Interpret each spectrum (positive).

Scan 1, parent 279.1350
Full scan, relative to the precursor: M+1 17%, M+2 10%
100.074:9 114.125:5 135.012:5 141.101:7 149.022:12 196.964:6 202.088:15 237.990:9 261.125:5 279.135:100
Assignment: Neutral losses: H2O to 261.125. Small ions: 141.101 C7H13N2O+. Observed at 22.8 min. Energy setting: 20.

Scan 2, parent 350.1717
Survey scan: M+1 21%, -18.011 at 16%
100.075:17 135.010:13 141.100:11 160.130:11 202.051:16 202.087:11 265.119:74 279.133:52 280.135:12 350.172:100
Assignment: Small ions: 100.075 C5H10NO+. Observed at 22.8 min. Energy setting: 26.

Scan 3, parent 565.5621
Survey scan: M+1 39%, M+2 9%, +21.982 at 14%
235.058:4 281.293:8[C18H37N2+] 282.277:100[C18H36NO+] 283.280:5 309.324:7[C20H41N2+] 310.309:75[C20H40NO+]
Assignment: [M+H]+ of C36H72N2O2; probably N-[2-(hexadecanoylamino)ethyl]octadecanamide, CCCCCCCCCCCCCCCCCC(=O)NCCNC(=O)CCCCCCCCCCCCCCC or a near isomer. Observed at 22.9 min. Energy setting: 43.
Possible structures for C36H72N2O2 [M+H]+ (probability): N-[2-(hexadecanoylamino)ethyl]octadecanamide, CCCCCCCCCCCCCCCCCC(=O)NCCNC(=O)CCCCCCCCCCCCCCC, p=0.72 | other, p=0.28

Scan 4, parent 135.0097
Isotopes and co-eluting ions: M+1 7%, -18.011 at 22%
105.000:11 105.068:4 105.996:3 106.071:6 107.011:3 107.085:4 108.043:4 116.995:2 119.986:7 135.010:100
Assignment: Neutral losses: CH2O to 105.000. Observed at 22.9 min. Energy setting: 8.

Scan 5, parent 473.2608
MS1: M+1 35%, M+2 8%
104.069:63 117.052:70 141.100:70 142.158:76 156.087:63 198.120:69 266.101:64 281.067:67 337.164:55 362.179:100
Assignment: Small ions: 142.158 C9H20N+. Observed at 22.9 min. Energy setting: 35.4.

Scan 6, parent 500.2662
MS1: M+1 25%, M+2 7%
100.047:27 103.038:100[C4H7O3+] 103.072:10 113.103:7 123.042:8[C7H7O2+] 133.084:8[C6H13O3+] 143.070:7[C7H11O3+] 155.080:9 198.120:7 481.008:7
Assignment: Tentative composition C21H42NO12+. Observed at 22.9 min. Energy setting: 38.

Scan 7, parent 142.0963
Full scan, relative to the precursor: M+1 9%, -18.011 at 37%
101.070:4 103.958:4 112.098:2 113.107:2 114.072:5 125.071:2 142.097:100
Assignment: Tentative composition C6H12N3O+. Observed at 22.9 min. Energy setting: 8.9.

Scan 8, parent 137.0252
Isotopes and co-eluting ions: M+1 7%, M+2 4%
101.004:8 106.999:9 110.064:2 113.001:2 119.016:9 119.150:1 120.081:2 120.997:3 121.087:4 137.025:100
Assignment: Neutral losses: H2O to 119.016, 2 H2O to 101.004. Observed at 22.9 min. Energy setting: 8.5.

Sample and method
Organism: Homo sapiens
MS platform: Agilent 6550 QTOF
Sample metadata: material: follicular fluid; method: HILIC positive mode; sample source: Follicular fluid; fertility status: Control
Dataset: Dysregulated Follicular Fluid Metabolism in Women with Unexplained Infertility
